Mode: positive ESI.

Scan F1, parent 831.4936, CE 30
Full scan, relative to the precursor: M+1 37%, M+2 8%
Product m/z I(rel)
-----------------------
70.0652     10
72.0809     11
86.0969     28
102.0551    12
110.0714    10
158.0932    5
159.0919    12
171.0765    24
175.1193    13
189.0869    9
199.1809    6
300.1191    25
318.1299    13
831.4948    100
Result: Tentative composition C36H67N10O12+. Confidence 0.52. Retention 7.5 min.
Peak formulas, by exact mass: 831.4948 = C36H67N10O12+ (precursor); 318.1299 = C12H20N3O7+; 300.1191 = C12H18N3O6+; 199.1809 = C11H23N2O+; 189.0869 = C7H13N2O4+; 175.1193 = C6H15N4O2+; 171.0765 = C7H11N2O3+; 159.0919 = C10H11N2+; 158.0932 = C6H12N3O2+; 110.0714 = C5H8N3+; 102.0551 = C4H8NO2+; 86.0969 = C5H12N+; 72.0809 = C4H10N+; 70.0652 = C4H8N+

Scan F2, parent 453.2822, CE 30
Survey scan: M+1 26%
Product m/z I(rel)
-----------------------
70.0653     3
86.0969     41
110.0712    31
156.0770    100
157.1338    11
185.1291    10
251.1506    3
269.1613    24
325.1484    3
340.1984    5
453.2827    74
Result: Tentatively Ala-Leu-Leu-His, CC(C)CC(NC(=O)C(C)N)C(=O)NC(CC(C)C)C(=O)NC(Cc1cnc[nH]1)C(=O)O or a related isomer (C21H36N6O5, [M+H]+). Likely class: Polypeptides. Confidence 0.52. Retention 7.6 min.
Peak formulas, by exact mass: 453.2827 = C21H37N6O5+ (precursor); 340.1984 = C15H26N5O4+ (loss of C6H11NO); 269.1613 = C12H21N4O3+ (loss of C9H16N2O2); 185.1291 = C9H17N2O2+; 157.1338 = C8H17N2O+; 156.0770 = C6H10N3O2+; 110.0712 = C5H8N3+; 86.0969 = C5H12N+

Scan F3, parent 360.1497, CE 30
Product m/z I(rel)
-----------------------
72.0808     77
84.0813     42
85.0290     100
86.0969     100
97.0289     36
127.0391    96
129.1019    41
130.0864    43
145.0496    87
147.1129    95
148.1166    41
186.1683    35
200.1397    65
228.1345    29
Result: Ion formula C12H26NO11+; adduct and structure open. A better scan would help confirm this. Confidence 0.95. Retention 7.8 min.
Peak formulas, by exact mass: 145.0496 = C6H9O4+; 130.0864 = C6H12NO2+; 127.0391 = C6H7O3+; 97.0289 = C5H5O2+; 86.0969 = C5H12N+; 85.0290 = C4H5O2+; 84.0813 = C5H10N+; 72.0808 = C4H10N+

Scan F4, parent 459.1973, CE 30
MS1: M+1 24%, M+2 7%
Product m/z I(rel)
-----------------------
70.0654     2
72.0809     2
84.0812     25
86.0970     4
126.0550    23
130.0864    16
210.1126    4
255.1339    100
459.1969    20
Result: Ranked ion formulas (unconfirmed): C20H31N2O10+ (91% of fragment height). Under C20H31N2O10+: fragment formulas: 255.1339 C12H19N2O4+, 210.1126 C11H16NO3+, 130.0864 C6H12NO2+, 126.0550 C6H8NO2+, 86.0970 C5H12N+, 84.0812 C5H10N+. Retention 7.9 min.

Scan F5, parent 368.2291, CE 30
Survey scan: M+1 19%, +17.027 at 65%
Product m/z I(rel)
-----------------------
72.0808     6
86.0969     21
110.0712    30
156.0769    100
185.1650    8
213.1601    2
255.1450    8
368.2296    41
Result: Likely formula C17H29N5O4 ([M+H]+, ion C17H30N5O4+). Likely class: Polypeptides. Confidence 0.98. Retention 8.0 min.
Possible structures for C17H29N5O4 [M+H]+ (probability): CCC(C)C(N)C(=O)NC(C(=O)NC(Cc1cnc[nH]1)C(=O)O)C(C)C: 0.30; CC(C)CC(N)C(=O)NC(C(=O)NC(Cc1cnc[nH]1)C(=O)O)C(C)C: 0.03; not listed: 0.67
Peak formulas, by exact mass: 368.2296 = C17H30N5O4+ (precursor); 255.1450 = C11H19N4O3+ (loss of C6H11NO); 185.1650 = C10H21N2O+ (loss of C7H9N3O3); 156.0769 = C6H10N3O2+; 110.0712 = C5H8N3+; 86.0969 = C5H12N+; 72.0808 = C4H10N+

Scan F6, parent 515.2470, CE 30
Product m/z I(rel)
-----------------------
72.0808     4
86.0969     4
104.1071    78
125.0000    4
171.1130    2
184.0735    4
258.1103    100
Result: Ion formula C21H35N6O9+; adduct and structure open. Likely class: Carboxylic acids and derivatives. A better scan would help confirm this. Confidence 0.97. The spectrum may be mixed. Retention 8.0 min.
Peak formulas, by exact mass: 258.1103 = C12H18O6+•; 104.1071 = C5H14NO+; 86.0969 = C5H12N+

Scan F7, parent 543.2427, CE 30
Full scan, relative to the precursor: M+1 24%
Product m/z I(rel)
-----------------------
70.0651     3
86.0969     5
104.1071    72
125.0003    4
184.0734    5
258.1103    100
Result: Ranked ion formulas (unconfirmed): C20H40N4O11P+ (100% of fragment height). Under C20H40N4O11P+: fragment formulas: 258.1103 C8H21NO6P+, 184.0734 C5H15NO4P+, 104.1071 C5H14NO+, 86.0969 C5H12N+. Retention 8.0 min.

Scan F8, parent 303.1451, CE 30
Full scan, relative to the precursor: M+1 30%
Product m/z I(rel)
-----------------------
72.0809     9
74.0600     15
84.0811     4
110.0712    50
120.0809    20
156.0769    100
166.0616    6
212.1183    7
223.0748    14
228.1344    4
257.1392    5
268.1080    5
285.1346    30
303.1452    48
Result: Tentatively Phe-his, NC(Cc1ccccc1)C(=O)NC(Cc1cnc[nH]1)C(=O)O or a related isomer (C15H18N4O3, [M+H]+). Likely class: Carboxylic acids and derivatives. Confidence 0.66. Retention 8.0 min.
Possible structures for C15H18N4O3 [M+H]+ (probability): Phe-his, NC(Cc1ccccc1)C(=O)NC(Cc1cnc[nH]1)C(=O)O: 0.66; NC(Cc1ccccc1)C(=O)C(c1cnc[nH]1)C(N)C(=O)O: 0.05; not listed: 0.29
Peak formulas, by exact mass: 303.1452 = C15H19N4O3+ (precursor); 285.1346 = C15H17N4O2+ (loss of H2O); 268.1080 = C15H14N3O2+ (loss of H2O + NH3); 257.1392 = C14H17N4O+ (loss of CH2O2); 212.1183 = C13H14N3+ (loss of C2H5NO3); 166.0616 = C7H8N3O2+ (loss of C8H11NO); 156.0769 = C6H10N3O2+ (loss of C9H9NO); 120.0809 = C8H10N+ (loss of C7H9N3O3); 110.0712 = C5H8N3+ (loss of C10H11NO3); 84.0811 = C5H10N+; 74.0600 = C3H8NO+; 72.0809 = C4H10N+

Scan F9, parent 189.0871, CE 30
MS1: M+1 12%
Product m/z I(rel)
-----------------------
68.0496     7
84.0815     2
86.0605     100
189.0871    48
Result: Likely formula C7H12N2O4 ([M+H]+, ion C7H13N2O4+). Likely class: Carboxylic acids and derivatives. Confidence 0.79. Retention 8.0 min.
Possible structures for C7H12N2O4 [M+H]+ (probability): O=C(O)CNC(=O)C1CC(O)CN1: 0.13; glycyl-hydroxyproline, NCC(=O)N1CC(O)CC1C(=O)O: 0.09; not listed: 0.78
Peak formulas, by exact mass: 189.0871 = C7H13N2O4+ (precursor); 86.0605 = C4H8NO+ (loss of C3H5NO3); 68.0496 = C4H6N+ (loss of C3H7NO4)

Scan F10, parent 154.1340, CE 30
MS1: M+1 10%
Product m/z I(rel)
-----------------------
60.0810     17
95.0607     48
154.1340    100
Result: Ion formula C8H16N3+; adduct and structure open. May be an in-source fragment. Confidence 1.00. Retention 8.0 min.
Peak formulas, by exact mass: 154.1340 = C8H16N3+ (precursor); 95.0607 = C5H7N2+ (loss of C3H9N); 60.0810 = C3H10N+ (loss of C5H6N2)

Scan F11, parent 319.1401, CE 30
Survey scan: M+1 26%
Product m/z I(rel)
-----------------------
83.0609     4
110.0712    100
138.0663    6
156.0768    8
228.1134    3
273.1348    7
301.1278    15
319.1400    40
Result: Tentatively histidyltyrosine, NC(Cc1cnc[nH]1)C(=O)NC(Cc1ccc(O)cc1)C(=O)O or a related isomer (C15H18N4O4, [M+H]+). Likely class: Carboxylic acids and derivatives. Confidence 0.52. Retention 8.1 min.
Possible structures for C15H18N4O4 [M+H]+ (probability): histidyltyrosine, NC(Cc1cnc[nH]1)C(=O)NC(Cc1ccc(O)cc1)C(=O)O: 0.35; not listed: 0.65
Peak formulas, by exact mass: 319.1400 = C15H19N4O4+ (precursor); 273.1348 = C14H17N4O2+ (loss of CH2O2); 156.0768 = C6H10N3O2+ (loss of C9H9NO2); 138.0663 = C6H8N3O+ (loss of C9H11NO3); 110.0712 = C5H8N3+

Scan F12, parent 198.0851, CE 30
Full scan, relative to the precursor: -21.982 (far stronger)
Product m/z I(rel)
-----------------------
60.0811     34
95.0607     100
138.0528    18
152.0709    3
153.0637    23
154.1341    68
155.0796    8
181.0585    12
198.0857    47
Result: [M+Na]+ of C6H13N3O3, probably Citrulline, NC(=O)NCCCC(N)C(=O)O. Likely class: Carboxylic acids and derivatives. Confidence 0.82. Retention 8.2 min.
Possible structures for C6H13N3O3 [M+Na]+ (probability): Citrulline, NC(=O)NCCCC(N)C(=O)O: 0.82; not listed: 0.18
Peak formulas, by exact mass: 198.0857 = C6H13N3NaO3+ (precursor); 181.0585 = C6H10N2NaO3+ (loss of NH3); 155.0796 = C5H12N2NaO2+ (loss of HNCO); 153.0637 = C5H10N2NaO2+ (loss of CH3NO); 138.0528 = C5H9NNaO2+ (loss of CH4N2O); 95.0607 = C5H7N2+ (loss of CH6NNaO3); 60.0811 = C3H10N+ (loss of C3H3N2NaO3)

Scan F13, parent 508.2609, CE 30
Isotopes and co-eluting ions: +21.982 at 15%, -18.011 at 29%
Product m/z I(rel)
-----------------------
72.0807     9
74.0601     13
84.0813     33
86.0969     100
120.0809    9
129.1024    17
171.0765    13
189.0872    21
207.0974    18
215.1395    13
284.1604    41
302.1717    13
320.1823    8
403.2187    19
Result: Likely formula C20H37N5O10 ([M+H]+, ion C20H38N5O10+). Confidence 0.84. Retention 8.2 min.
Peak formulas, by exact mass: 403.2187 = C17H31N4O7+ (loss of C3H7NO3); 320.1823 = C13H26N3O6+ (loss of C7H12N2O4); 302.1717 = C13H24N3O5+; 284.1604 = C13H22N3O4+; 215.1395 = C10H19N2O3+; 207.0974 = C7H15N2O5+; 189.0872 = C7H13N2O4+; 171.0765 = C7H11N2O3+; 129.1024 = C6H13N2O+; 120.0809 = C8H10N+; 86.0969 = C5H12N+; 84.0813 = C5H10N+; 74.0601 = C3H8NO+; 72.0807 = C4H10N+

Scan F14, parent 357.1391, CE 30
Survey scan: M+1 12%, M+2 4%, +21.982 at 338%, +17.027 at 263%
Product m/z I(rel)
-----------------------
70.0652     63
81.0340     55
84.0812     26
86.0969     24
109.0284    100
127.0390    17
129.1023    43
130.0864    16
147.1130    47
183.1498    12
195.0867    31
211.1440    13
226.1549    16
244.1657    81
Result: Losses from the precursor: C6H10O5 to 195.0867. Low-mass fragments fit 147.1130 C6H15N2O2+, 130.0864 C6H12NO2+, 129.1023 C6H13N2O+, 127.0390 C6H7O3+, 109.0284 C6H5O2+, 86.0969 C5H12N+, 84.0812 C5H10N+, 81.0340 C5H5O+, 70.0652 C4H8N+. Retention 8.2 min.

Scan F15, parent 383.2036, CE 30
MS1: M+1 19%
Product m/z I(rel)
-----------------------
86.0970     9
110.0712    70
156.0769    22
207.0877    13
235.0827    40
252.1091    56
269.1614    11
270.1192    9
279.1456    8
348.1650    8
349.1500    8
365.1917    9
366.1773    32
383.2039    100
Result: Tentatively CC(C)CC(NC(=O)C(CC(N)=O)NC(=O)C(N)Cc1cnc[nH]1)C(=O)O or a related isomer (C16H26N6O5, [M+H]+). Likely class: Polypeptides. Confidence 0.51. Retention 8.4 min.
Peak formulas, by exact mass: 383.2039 = C16H27N6O5+ (precursor); 366.1773 = C16H24N5O5+ (loss of NH3); 279.1456 = C13H19N4O3+ (loss of C3H8N2O2); 270.1192 = C10H16N5O4+ (loss of C6H11NO); 269.1614 = C12H21N4O3+ (loss of C4H6N2O2); 252.1091 = C10H14N5O3+ (loss of C6H13NO2); 235.0827 = C10H11N4O3+ (loss of C6H16N2O2); 207.0877 = C9H11N4O2+ (loss of C7H16N2O3); 156.0769 = C6H10N3O2+; 110.0712 = C5H8N3+; 86.0970 = C5H12N+

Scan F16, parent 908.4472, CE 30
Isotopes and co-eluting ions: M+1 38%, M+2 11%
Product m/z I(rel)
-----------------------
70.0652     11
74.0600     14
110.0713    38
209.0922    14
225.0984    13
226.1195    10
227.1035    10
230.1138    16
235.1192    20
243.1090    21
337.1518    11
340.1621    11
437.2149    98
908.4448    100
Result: Low-mass fragments fit 110.0713 C5H8N3+, 74.0600 C3H8NO+, 70.0652 C4H8N+. Retention 8.4 min.

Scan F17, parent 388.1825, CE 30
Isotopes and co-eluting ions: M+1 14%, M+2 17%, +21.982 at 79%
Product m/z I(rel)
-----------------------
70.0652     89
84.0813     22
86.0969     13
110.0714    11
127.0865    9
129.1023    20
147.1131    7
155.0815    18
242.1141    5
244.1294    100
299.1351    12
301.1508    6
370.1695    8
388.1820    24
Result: Tentative composition C15H26N5O7+. Another ion of the same compound would help confirm this. Confidence 0.81. Retention 8.4 min.
Peak formulas, by exact mass: 388.1820 = C15H26N5O7+ (precursor); 301.1508 = C12H21N4O5+ (loss of C3H5NO2); 299.1351 = C12H19N4O5+ (loss of C3H7NO2); 244.1294 = C10H18N3O4+ (loss of C5H8N2O3); 242.1141 = C10H16N3O4+ (loss of C5H10N2O3); 155.0815 = C7H11N2O2+; 147.1131 = C6H15N2O2+; 129.1023 = C6H13N2O+; 127.0865 = C6H11N2O+; 110.0714 = C5H8N3+; 86.0969 = C5H12N+; 84.0813 = C5H10N+; 70.0652 = C4H8N+

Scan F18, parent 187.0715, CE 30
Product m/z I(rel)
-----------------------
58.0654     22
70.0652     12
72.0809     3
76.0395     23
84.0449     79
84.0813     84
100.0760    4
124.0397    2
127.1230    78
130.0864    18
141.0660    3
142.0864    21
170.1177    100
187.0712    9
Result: Tentative composition C7H11N2O4+. Likely class: Carboxylic acids and derivatives. Confidence 0.59. The spectrum may be mixed. Retention 8.4 min.
Peak formulas, by exact mass: 187.0712 = C7H11N2O4+ (precursor); 84.0813 = C5H10N+ (loss of C2HNO4); 84.0449 = C4H6NO+ (loss of C3H5NO3); 76.0395 = C2H6NO2+ (loss of C5H5NO2); 70.0652 = C4H8N+ (loss of C3H3NO4); 58.0654 = C3H8N+ (loss of C4H3NO4)

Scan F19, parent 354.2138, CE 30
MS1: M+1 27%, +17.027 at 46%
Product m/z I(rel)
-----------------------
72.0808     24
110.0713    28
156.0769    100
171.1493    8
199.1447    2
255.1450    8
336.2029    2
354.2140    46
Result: Tentatively CC(C)C(N)C(=O)NC(C(=O)NC(Cc1cnc[nH]1)C(=O)O)C(C)C or a related isomer (C16H27N5O4, [M+H]+). Likely class: Polypeptides. Confidence 0.62. Retention 8.4 min.
Possible structures for C16H27N5O4 [M+H]+ (probability): CC(C)C(N)C(=O)NC(C(=O)NC(Cc1cnc[nH]1)C(=O)O)C(C)C: 0.62; not listed: 0.38
Peak formulas, by exact mass: 354.2140 = C16H28N5O4+ (precursor); 255.1450 = C11H19N4O3+ (loss of C5H9NO); 171.1493 = C9H19N2O+ (loss of C7H9N3O3); 156.0769 = C6H10N3O2+ (loss of C10H18N2O2); 110.0713 = C5H8N3+; 72.0808 = C4H10N+

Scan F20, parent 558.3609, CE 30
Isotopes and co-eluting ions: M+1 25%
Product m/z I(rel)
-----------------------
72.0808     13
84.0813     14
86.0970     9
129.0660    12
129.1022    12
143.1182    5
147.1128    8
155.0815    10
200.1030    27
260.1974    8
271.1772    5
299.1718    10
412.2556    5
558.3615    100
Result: Tentatively CC(C)CC(NC(=O)C(N)CCC(N)=O)C(=O)NC(C)C(=O)NC(C(=O)NC(CCCCN)C(=O)O)C(C)C or a related isomer (C25H47N7O7, [M+H]+). Likely class: Carboxylic acids and derivatives. Confidence 0.52. Retention 8.4 min.
Peak formulas, by exact mass: 558.3615 = C25H48N7O7+ (precursor); 412.2556 = C19H34N5O5+ (loss of C6H14N2O2); 299.1718 = C13H23N4O4+; 271.1772 = C12H23N4O3+; 260.1974 = C12H26N3O3+; 200.1030 = C8H14N3O3+; 155.0815 = C7H11N2O2+; 147.1128 = C6H15N2O2+; 143.1182 = C7H15N2O+; 129.1022 = C6H13N2O+; 129.0660 = C5H9N2O2+; 86.0970 = C5H12N+; 84.0813 = C5H10N+; 72.0808 = C4H10N+

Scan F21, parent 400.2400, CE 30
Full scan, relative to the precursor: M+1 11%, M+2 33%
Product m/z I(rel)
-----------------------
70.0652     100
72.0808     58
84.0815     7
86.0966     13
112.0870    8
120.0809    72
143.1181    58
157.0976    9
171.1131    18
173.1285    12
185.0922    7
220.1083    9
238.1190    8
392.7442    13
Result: Likely multiply charged ion. Another ion of the same compound would help confirm this. Confidence 0.90. Retention 8.6 min.

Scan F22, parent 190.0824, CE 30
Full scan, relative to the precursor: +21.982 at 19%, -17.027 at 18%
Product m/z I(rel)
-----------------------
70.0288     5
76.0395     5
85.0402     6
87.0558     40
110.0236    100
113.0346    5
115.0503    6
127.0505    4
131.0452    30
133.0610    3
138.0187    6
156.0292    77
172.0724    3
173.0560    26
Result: Tentatively Asn-Gly, NC(=O)CC(N)C(=O)NCC(=O)O or a related isomer (C6H11N3O4, [M+H]+). Likely class: Carboxylic acids and derivatives. Confidence 0.66. Retention 8.7 min.
Possible structures for C6H11N3O4 [M+H]+ (probability): Asn-Gly, NC(=O)CC(N)C(=O)NCC(=O)O: 0.66; not listed: 0.34
Peak formulas, by exact mass: 173.0560 = C6H9N2O4+ (loss of NH3); 131.0452 = C4H7N2O3+ (loss of C2H5NO); 127.0505 = C5H7N2O2+ (loss of CH5NO2); 115.0503 = C4H7N2O2+ (loss of C2H5NO2); 113.0346 = C4H5N2O2+ (loss of C2H7NO2); 110.0236 = C5H4NO2+ (loss of CH8N2O2); 87.0558 = C3H7N2O+ (loss of C3H5NO3); 85.0402 = C3H5N2O+ (loss of C3H7NO3); 76.0395 = C2H6NO2+ (loss of C4H6N2O2); 70.0288 = C3H4NO+ (loss of C3H8N2O3)

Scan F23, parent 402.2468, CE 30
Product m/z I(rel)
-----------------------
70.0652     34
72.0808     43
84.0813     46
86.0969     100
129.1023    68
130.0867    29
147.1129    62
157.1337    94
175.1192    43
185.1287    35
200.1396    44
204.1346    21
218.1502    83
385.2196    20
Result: Tentatively asparagylisoleucylarginine, CCC(C)C(NC(=O)C(N)CC(N)=O)C(=O)NC(CCCN=C(N)N)C(=O)O or a related isomer (C16H31N7O5, [M+H]+). Likely class: Polypeptides. Confidence 0.51. The spectrum may be mixed. Retention 8.7 min.
Peak formulas, by exact mass: 385.2196 = C16H29N6O5+ (loss of NH3); 218.1502 = C9H20N3O3+ (loss of C7H12N4O2); 204.1346 = C8H18N3O3+ (loss of C8H14N4O2); 200.1396 = C9H18N3O2+; 185.1287 = C9H17N2O2+; 175.1192 = C6H15N4O2+; 157.1337 = C8H17N2O+; 147.1129 = C6H15N2O2+; 130.0867 = C6H12NO2+; 129.1023 = C6H13N2O+; 86.0969 = C5H12N+; 84.0813 = C5H10N+; 72.0808 = C4H10N+; 70.0652 = C4H8N+

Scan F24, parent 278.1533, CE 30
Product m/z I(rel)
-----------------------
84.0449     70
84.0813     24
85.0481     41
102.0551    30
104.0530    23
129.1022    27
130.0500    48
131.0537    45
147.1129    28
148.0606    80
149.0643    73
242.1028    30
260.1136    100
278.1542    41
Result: Low-mass fragments fit 147.1129 C6H15N2O2+, 130.0500 C5H8NO3+, 129.1022 C6H13N2O+, 102.0551 C4H8NO2+, 84.0813 C5H10N+, 84.0449 C4H6NO+. The spectrum may be mixed. Retention 8.7 min.

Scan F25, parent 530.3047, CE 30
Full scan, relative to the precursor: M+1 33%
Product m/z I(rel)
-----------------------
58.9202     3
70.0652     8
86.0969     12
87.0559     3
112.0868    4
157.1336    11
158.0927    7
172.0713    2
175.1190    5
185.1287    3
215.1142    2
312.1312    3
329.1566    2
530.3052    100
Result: Low-mass fragments fit 158.0927 C6H12N3O2+, 157.1336 C8H17N2O+, 112.0868 C5H10N3+, 86.0969 C5H12N+, 70.0652 C4H8N+. Ranked ion formulas (unconfirmed): C21H40N9O7+ (86% of fragment height). Retention 8.8 min.

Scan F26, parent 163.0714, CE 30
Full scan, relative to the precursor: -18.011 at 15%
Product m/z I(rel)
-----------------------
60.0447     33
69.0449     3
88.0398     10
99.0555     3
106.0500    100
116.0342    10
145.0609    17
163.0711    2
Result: Likely Glycyl-serine, NCC(=O)NC(CO)C(=O)O or a close isomer (C5H10N2O4, [M+H]+). Likely class: Carboxylic acids and derivatives. Confidence 0.78. Retention 8.8 min.
Possible structures for C5H10N2O4 [M+H]+ (probability): Glycyl-serine, NCC(=O)NC(CO)C(=O)O: 0.78; not listed: 0.22
Peak formulas, by exact mass: 163.0711 = C5H11N2O4+ (precursor); 145.0609 = C5H9N2O3+ (loss of H2O); 116.0342 = C4H6NO3+ (loss of CH5NO); 106.0500 = C3H8NO3+ (loss of C2H3NO); 88.0398 = C3H6NO2+ (loss of C2H5NO2); 60.0447 = C2H6NO+ (loss of C3H5NO3)

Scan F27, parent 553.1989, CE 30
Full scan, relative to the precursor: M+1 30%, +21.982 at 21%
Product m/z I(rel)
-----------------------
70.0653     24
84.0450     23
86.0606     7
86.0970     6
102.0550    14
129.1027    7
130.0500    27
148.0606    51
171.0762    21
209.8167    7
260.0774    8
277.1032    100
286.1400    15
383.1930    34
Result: [2M+H]+ of C10H16N2O7; best candidate, uncertain: .gamma.-Glutamyl-L-glutamic Acid, NC(CCC(=O)NC(CCC(=O)O)C(=O)O)C(=O)O. Another ion of the same compound would help confirm this. Confidence 0.65. Retention 8.8 min.
Peak formulas, by exact mass: 383.1930 = C17H27N4O6+ (loss of C3H6O8); 286.1400 = C12H20N3O5+; 277.1032 = C10H17N2O7+; 260.0774 = C10H14NO7+; 171.0762 = C7H11N2O3+; 148.0606 = C5H10NO4+; 130.0500 = C5H8NO3+; 129.1027 = C6H13N2O+; 102.0550 = C4H8NO2+; 86.0970 = C5H12N+; 86.0606 = C4H8NO+; 84.0450 = C4H6NO+; 70.0653 = C4H8N+

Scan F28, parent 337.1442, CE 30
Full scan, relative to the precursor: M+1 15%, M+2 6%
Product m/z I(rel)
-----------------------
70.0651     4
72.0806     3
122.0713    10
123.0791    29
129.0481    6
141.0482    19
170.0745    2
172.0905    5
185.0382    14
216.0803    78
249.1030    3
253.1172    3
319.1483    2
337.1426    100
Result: Low-mass fragments fit 122.0713 C6H8N3+, 70.0651 C4H8N+. Ranked ion formulas (unconfirmed): C14H21N6O2S+ (88% of fragment height). Retention 8.8 min.

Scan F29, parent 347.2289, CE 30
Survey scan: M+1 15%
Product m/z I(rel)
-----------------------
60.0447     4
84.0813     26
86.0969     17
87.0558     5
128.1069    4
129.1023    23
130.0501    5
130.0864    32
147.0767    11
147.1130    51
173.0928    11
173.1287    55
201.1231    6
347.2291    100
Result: Tentatively serylisoleucyllysine, CCC(C)C(NC(=O)C(N)CO)C(=O)NC(CCCCN)C(=O)O or a related isomer (C15H30N4O5, [M+H]+). Likely class: Polypeptides. Confidence 0.52. Retention 8.8 min.
Possible structures for C15H30N4O5 [M+H]+ (probability): isoleucylseryllysine, CCC(C)C(N)C(=O)NC(CO)C(=O)NC(CCCCN)C(=O)O: 0.13; Leu-Ser-Lys, CC(C)CC(N)C(=O)NC(CO)C(=O)NC(CCCCN)C(=O)O: 0.09; serylisoleucyllysine, CCC(C)C(NC(=O)C(N)CO)C(=O)NC(CCCCN)C(=O)O: 0.06; serylleucyllysine, CC(C)CC(NC(=O)C(N)CO)C(=O)NC(CCCCN)C(=O)O: 0.05; not listed: 0.67
Peak formulas, by exact mass: 347.2291 = C15H31N4O5+ (precursor); 201.1231 = C9H17N2O3+ (loss of C6H14N2O2); 173.1287 = C8H17N2O2+ (loss of C7H14N2O3); 173.0928 = C7H13N2O3+ (loss of C8H18N2O2); 147.1130 = C6H15N2O2+; 147.0767 = C5H11N2O3+; 130.0864 = C6H12NO2+; 130.0501 = C5H8NO3+; 129.1023 = C6H13N2O+; 128.1069 = C7H14NO+; 87.0558 = C3H7N2O+; 86.0969 = C5H12N+; 84.0813 = C5H10N+; 60.0447 = C2H6NO+

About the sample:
MS platform: Thermo Q Exactive HF hybrid Orbitrap
Run details: run type: pooled QC; material: Feces; chromatography: HILIC; XBridge BEH Amide (100 x 2.1mm,2.5um)
Dataset: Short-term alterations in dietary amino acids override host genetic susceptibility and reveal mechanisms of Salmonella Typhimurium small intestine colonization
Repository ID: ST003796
